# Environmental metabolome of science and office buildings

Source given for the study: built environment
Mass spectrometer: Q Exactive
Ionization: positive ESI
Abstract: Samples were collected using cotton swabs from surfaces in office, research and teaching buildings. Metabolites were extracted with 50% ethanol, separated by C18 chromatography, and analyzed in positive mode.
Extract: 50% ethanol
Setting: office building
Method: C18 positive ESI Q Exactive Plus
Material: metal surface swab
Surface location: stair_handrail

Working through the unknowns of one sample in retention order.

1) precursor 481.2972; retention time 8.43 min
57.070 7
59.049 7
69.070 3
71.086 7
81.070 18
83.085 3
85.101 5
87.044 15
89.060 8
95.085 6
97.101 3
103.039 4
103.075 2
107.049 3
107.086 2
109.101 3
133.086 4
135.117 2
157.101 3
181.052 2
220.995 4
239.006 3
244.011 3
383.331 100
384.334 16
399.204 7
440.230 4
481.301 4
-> [M+H]+ of C27H44O5S; a weak lead is CC(C)CCCC(C)C1CCC2C3C(=O)C=C4CC(OS(=O)(=O)O)CCC4(C)C3CCC12C or something close to it.
Chance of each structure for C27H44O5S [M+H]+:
CC(C)CCCC(C)C1CCC2C3C(=O)C=C4CC(OS(=O)(=O)O)CCC4(C)C3CCC12C, p=37%
CC(C)CCCC(C)C1CCC2C3CC(=O)C4=CC(OS(=O)(=O)O)CCC4(C)C3CCC12C (in silico), p=3%
other, p=60%
Peaks:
481.301: C27H45O5S+ (precursor)
383.331: C27H43O+
103.039: C4H7O3+
95.085: C7H11+
87.044: C4H7O2+
85.101: C6H13+
81.070: C6H9+
71.086: C5H11+
59.049: C3H7O+
57.070: C4H9+

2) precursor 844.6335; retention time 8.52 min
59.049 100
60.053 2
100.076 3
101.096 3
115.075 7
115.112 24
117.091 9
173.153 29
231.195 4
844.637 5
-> Small ions: 173.153 C10H21O2+, 117.091 C6H13O2+, 115.112 C7H15O+, 115.075 C6H11O2+, 59.049 C3H7O+.

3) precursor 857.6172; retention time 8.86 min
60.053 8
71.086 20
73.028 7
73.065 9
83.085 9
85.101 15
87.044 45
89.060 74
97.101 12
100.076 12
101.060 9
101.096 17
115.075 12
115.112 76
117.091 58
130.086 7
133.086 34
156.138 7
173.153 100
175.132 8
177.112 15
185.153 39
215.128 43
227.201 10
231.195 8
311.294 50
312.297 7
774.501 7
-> Best ion formula, uncertain: C44H89O15+. This ion alone may not settle the call.
Peaks:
311.294: C20H39O2+
231.195: C13H27O3+
227.201: C14H27O2+
215.128: C11H19O4+
185.153: C11H21O2+
177.112: C8H17O4+
175.132: C9H19O3+
173.153: C10H21O2+
133.086: C6H13O3+
117.091: C6H13O2+
115.112: C7H15O+
115.075: C6H11O2+
101.096: C6H13O+
101.060: C5H9O2+
97.101: C7H13+
89.060: C4H9O2+
87.044: C4H7O2+
85.101: C6H13+
83.085: C6H11+
73.065: C4H9O+
73.028: C3H5O2+
71.086: C5H11+

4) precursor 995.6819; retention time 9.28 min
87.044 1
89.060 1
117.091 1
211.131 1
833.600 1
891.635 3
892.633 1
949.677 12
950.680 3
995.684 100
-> Precursor loses CH2O2 to 949.677. Small ions: 89.060 C4H9O2+.

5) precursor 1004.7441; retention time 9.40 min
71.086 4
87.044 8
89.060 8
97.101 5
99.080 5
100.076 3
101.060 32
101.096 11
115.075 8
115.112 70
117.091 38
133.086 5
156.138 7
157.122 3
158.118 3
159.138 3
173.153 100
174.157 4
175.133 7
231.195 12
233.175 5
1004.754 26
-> Small ions: 173.153 C10H21O2+, 156.138 C9H18NO+, 133.086 C6H13O3+, 117.091 C6H13O2+, 115.112 C7H15O+, 115.075 C6H11O2+, 101.096 C6H13O+, 101.060 C5H9O2+, 97.101 C7H13+, 89.060 C4H9O2+, 87.044 C4H7O2+.

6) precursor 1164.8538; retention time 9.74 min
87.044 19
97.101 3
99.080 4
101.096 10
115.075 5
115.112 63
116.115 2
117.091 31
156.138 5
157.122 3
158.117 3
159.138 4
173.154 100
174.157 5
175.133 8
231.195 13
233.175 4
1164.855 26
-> Small ions: 173.154 C10H21O2+, 156.138 C9H18NO+, 117.091 C6H13O2+, 115.112 C7H15O+, 115.075 C6H11O2+, 101.096 C6H13O+, 87.044 C4H7O2+.

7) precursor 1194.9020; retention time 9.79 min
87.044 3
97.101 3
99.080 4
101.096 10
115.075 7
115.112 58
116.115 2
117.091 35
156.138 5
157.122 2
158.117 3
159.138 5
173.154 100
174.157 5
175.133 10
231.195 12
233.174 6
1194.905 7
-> Small ions: 173.154 C10H21O2+, 156.138 C9H18NO+, 117.091 C6H13O2+, 115.112 C7H15O+, 115.075 C6H11O2+, 101.096 C6H13O+.

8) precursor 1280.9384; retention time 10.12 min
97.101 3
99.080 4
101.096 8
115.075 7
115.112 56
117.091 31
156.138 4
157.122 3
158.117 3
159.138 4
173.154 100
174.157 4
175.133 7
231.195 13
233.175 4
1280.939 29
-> Small ions: 173.154 C10H21O2+, 117.091 C6H13O2+, 115.112 C7H15O+, 115.075 C6H11O2+, 101.096 C6H13O+.

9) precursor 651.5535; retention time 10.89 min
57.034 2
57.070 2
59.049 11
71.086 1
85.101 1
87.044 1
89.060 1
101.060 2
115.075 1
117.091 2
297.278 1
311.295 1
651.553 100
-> Small ions: 117.091 C6H13O2+, 115.075 C6H11O2+, 101.060 C5H9O2+, 89.060 C4H9O2+, 87.044 C4H7O2+, 85.101 C6H13+, 71.086 C5H11+, 59.049 C3H7O+, 57.070 C4H9+, 57.034 C3H5O+. Candidate ion formulas, none certain: C40H75O6+ (score 0.44, explains 100%).

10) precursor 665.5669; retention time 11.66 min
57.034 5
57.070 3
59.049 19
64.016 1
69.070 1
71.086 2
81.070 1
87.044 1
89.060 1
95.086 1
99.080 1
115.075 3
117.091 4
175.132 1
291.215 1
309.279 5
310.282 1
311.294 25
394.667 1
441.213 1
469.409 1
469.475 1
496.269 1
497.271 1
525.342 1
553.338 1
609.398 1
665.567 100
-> Small ions: 117.091 C6H13O2+, 115.075 C6H11O2+, 71.086 C5H11+, 59.049 C3H7O+, 57.070 C4H9+, 57.034 C3H5O+. Candidate ion formulas, none certain: C36H77N2O8+ (score 0.25, explains 78%).

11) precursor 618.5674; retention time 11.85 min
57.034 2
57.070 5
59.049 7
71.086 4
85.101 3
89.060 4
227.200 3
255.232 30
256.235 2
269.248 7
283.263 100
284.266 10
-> C36H76NO6+; most likely C36H72O6 as [M+NH4]+. No structure assigned. Class: Fatty Acyls.
Chance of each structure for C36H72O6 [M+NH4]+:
2-[2-[2-(2-dodecoxyethoxy)ethoxy]ethoxy]ethyl hexadecanoate, CCCCCCCCCCCCCCCC(=O)OCCOCCOCCOCCOCCCCCCCCCCCC, p=26%
CCCCCCCCCCCCCCCCCCCCCCCCCCCC(=O)OCCOCCOCCOCCO (in silico), p=9%
other, p=65%
Peaks:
283.263: C18H35O2+
269.248: C17H33O2+
255.232: C16H31O2+
59.049: C3H7O+
57.070: C4H9+

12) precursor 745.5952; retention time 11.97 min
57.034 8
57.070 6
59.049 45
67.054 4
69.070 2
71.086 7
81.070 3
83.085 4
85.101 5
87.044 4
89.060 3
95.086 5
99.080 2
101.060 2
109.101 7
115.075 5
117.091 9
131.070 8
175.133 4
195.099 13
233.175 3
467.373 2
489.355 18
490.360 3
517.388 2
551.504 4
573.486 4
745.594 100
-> Small ions: 131.070 C6H11O3+, 117.091 C6H13O2+, 115.075 C6H11O2+, 109.101 C8H13+, 101.060 C5H9O2+, 95.086 C7H11+, 89.060 C4H9O2+, 87.044 C4H7O2+, 85.101 C6H13+, 83.085 C6H11+, 81.070 C6H9+, 71.086 C5H11+, 69.070 C5H9+, 67.054 C5H7+, 59.049 C3H7O+, 57.070 C4H9+, 57.034 C3H5O+. Candidate ion formulas, none certain: C44H82NaO7+ (score 0.21, explains 100%).

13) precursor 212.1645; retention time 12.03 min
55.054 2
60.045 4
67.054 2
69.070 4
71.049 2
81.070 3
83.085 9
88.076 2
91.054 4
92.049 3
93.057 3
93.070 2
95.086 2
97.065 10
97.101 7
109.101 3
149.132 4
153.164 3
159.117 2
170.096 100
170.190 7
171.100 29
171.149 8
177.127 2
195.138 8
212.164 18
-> Best ion formula, uncertain: C12H22NO2+. Some main peaks are unassigned, so the spectrum may be mixed.
